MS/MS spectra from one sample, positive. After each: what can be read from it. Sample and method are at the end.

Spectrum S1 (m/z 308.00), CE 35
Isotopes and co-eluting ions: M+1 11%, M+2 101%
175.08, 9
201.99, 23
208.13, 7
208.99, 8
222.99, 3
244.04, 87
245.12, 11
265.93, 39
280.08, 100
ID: Likely inorganic or metal-containing ion. This scan alone may not settle the call. RT = 286 s

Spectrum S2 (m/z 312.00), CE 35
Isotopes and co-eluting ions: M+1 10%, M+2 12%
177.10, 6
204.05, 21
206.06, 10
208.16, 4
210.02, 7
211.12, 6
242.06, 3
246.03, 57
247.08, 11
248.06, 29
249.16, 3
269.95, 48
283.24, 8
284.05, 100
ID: Likely inorganic or metal-containing ion. This scan alone may not settle the call. RT = 285 s

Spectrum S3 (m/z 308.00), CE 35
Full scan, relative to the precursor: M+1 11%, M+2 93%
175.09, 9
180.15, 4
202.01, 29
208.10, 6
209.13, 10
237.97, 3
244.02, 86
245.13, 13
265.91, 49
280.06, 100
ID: Likely inorganic or metal-containing ion. This scan alone may not settle the call. RT = 284 s

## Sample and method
Listed for the study as a whole: Allium tuberosum, Allium fistulosum x Allium tuberosum, Allium fistulosum, blank sample
Instrument: LTQ-FT (Thermo Fisher Scientific)
Run details: tissue: leaf; cultivar: Nakamidori; organism: Allium fistulosum x Allium tuberosum
Data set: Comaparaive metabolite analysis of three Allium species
